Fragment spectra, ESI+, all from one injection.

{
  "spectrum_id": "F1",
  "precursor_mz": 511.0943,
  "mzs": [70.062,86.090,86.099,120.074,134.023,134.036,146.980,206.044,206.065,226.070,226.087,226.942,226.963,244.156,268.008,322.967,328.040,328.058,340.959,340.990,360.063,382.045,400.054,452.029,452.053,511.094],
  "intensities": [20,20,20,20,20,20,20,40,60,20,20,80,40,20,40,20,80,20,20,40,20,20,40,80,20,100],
  "annotation": ["","","","","C7H4NO2+","","C4N2NaO3+","","","","","","","","","","","","","","","","","","","C14H26N4NaO11P2+ precursor"]
}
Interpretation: Tentatively Citicoline, C[N+](C)(C)CCOP(=O)(O)OP(=O)([O-])OCC1OC(n2ccc(N)nc2=O)C(O)C1O (C14H26N4O11P2, [M+Na]+). (p = 0.56). It comes off at 7.4 min.
Candidates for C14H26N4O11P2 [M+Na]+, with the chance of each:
Citicoline, C[N+](C)(C)CCOP(=O)(O)OP(=O)([O-])OCC1OC(n2ccc(N)nc2=O)C(O)C1O 0.56
not listed 0.44

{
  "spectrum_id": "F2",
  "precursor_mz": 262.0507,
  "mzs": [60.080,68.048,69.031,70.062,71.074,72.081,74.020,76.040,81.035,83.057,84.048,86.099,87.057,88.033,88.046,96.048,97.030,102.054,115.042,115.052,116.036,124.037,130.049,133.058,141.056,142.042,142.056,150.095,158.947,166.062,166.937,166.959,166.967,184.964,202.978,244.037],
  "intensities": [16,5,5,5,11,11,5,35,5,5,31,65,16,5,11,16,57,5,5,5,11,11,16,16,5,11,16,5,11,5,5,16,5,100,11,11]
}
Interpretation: Small ions: 130.049 C5H8NO3+, 102.054 C4H8NO2+, 76.040 C2H6NO2+, 72.081 C4H10N+, 60.080 C3H10N+. No formula scored well. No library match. The spectrum may be mixed. It comes off at 7.4 min.

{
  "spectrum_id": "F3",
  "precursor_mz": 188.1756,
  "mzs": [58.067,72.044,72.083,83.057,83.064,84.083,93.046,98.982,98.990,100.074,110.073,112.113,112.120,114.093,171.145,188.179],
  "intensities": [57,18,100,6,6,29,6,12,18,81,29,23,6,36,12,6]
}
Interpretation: Ion formula C9H22N3O+; adduct and structure open. This scan alone may not settle the call. Much of the strong signal is not assigned to this ion. It comes off at 7.4 min.

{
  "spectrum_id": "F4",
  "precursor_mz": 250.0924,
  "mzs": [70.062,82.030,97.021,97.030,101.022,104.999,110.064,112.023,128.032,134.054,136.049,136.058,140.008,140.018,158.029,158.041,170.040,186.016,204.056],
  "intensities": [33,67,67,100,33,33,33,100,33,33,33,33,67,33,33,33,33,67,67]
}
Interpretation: Ion formula C10H12N5O3+; adduct and structure open. Possibly formed in the source. It comes off at 7.4 min.

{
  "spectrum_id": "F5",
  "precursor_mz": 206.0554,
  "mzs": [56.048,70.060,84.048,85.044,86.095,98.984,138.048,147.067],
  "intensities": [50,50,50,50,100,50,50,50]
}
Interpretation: Ion formula C5H14NNaO4P+; adduct and structure open. Another ion of the same compound would help confirm this. Much of the strong signal is not assigned to this ion. It comes off at 7.4 min.

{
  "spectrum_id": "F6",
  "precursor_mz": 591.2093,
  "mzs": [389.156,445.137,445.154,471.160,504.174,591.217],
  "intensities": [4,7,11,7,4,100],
  "annotation": ["","","C16H22N8NaO6+","","","C22H32N8NaO10+ precursor"]
}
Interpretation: Ion C22H32N8NaO10+, likely [2M+Na]+ of C11H16N4O5; structure open. Another ion of the same compound would help confirm this. (p = 0.80). It comes off at 7.5 min.

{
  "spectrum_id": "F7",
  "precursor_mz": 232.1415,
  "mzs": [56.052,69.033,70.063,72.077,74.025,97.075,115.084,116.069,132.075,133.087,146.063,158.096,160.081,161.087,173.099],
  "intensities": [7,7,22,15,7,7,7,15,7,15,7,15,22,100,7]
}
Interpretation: Small ions: 97.075 C5H9N2+. No formula scored well. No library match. The spectrum may be mixed. It comes off at 7.5 min.

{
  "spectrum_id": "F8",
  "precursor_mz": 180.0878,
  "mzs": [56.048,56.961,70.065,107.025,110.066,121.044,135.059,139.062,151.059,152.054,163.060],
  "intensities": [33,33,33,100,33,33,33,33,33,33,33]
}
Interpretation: Ion formula probably C7H10N5O+. This scan alone may not settle the call. Much of the strong signal is not assigned to this ion. It comes off at 7.5 min.

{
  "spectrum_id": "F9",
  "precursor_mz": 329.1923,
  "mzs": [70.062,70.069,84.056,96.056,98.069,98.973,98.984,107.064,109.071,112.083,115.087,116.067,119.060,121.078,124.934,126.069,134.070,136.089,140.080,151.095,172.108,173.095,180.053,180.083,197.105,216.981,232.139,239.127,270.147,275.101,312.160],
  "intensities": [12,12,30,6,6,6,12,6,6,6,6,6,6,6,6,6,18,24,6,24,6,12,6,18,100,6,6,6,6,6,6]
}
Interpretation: Small ions: 119.060 C7H7N2+, 115.087 C5H11N2O+. No formula scored well. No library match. The spectrum may be mixed. It comes off at 7.5 min.

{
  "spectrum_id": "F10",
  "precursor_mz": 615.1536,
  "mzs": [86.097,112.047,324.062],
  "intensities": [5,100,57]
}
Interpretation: Ion formula C20H32N4O16P+; adduct and structure open. This scan alone may not settle the call. It comes off at 7.5 min.

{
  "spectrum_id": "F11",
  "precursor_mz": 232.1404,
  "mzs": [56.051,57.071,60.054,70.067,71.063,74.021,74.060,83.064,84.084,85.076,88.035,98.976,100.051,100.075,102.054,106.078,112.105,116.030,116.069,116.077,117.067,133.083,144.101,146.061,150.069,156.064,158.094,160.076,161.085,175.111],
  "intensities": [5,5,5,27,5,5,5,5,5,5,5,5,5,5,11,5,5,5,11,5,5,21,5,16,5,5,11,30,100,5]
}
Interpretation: Small ions: 85.076 C4H9N2+. No formula scored well. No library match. The spectrum may be mixed. It comes off at 7.5 min.

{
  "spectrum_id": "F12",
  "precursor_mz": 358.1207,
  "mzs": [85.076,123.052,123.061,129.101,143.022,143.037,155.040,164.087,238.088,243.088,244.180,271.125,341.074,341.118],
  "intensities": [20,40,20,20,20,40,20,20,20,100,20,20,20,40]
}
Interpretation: Neutral losses: C8H13NO5 to 155.040. Small ions: 85.076 C4H9N2+. No formula scored well. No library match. It comes off at 7.5 min.

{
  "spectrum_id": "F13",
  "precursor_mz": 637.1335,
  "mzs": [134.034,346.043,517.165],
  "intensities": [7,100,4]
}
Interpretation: [M+Na]+ of C20H31N4O16P, probably CMP-N-acetyl-beta-neuraminate, CC(=O)NC1C(O)CC(OP(=O)(O)OCC2OC(n3ccc(N)nc3=O)C(O)C2O)(C(=O)O)OC1C(O)C(O)CO. Class: Pyrimidine nucleotides. (p = 0.78). It comes off at 7.5 min.
Candidates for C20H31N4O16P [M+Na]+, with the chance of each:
CMP-N-acetyl-beta-neuraminate, CC(=O)NC1C(O)CC(OP(=O)(O)OCC2OC(n3ccc(N)nc3=O)C(O)C2O)(C(=O)O)OC1C(O)C(O)CO 0.78
not listed 0.22

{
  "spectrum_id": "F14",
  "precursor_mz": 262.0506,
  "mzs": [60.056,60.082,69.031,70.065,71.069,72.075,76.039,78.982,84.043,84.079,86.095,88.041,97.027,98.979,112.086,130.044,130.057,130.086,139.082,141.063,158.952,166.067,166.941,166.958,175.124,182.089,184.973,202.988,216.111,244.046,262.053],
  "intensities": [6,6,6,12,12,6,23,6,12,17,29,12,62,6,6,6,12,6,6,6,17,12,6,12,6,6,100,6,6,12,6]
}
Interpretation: Small ions: 76.039 C2H6NO2+, 70.065 C4H8N+, 60.082 C3H10N+. No formula scored well. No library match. It comes off at 7.5 min.

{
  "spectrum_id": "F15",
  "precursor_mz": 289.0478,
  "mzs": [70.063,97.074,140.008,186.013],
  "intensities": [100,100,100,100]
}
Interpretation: Ion formula probably C10H13N2O6S+. Another ion of the same compound would help confirm this. It comes off at 7.5 min.

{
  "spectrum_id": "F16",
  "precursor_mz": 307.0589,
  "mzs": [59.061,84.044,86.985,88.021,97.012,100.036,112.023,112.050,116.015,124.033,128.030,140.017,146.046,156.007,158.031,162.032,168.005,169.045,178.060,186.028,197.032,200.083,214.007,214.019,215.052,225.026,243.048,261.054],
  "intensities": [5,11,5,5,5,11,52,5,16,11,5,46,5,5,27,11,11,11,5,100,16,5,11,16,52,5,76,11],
  "annotation": ["C2H7N2+","C4H6NO+","","C3H6NS+","CH5O5+","","CH6NO5+","","","","","C6H6NOS+","","","","","","C3H9N2O6+","","","","","","","","","C10H11O7+ (loss of H4N2S)","C9H13N2O5S+ (loss of CH2O2)"]
}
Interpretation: Ion C10H15N2O7S+, likely [M+H]+ of C10H14N2O7S; structure open. Class: Carboxylic acids and derivatives. This scan alone may not settle the call. (p = 0.91). It comes off at 7.5 min.

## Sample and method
Organism: Homo sapiens
Mass spectrometer: ABI Sciex 6600 TripleTOF
Sample: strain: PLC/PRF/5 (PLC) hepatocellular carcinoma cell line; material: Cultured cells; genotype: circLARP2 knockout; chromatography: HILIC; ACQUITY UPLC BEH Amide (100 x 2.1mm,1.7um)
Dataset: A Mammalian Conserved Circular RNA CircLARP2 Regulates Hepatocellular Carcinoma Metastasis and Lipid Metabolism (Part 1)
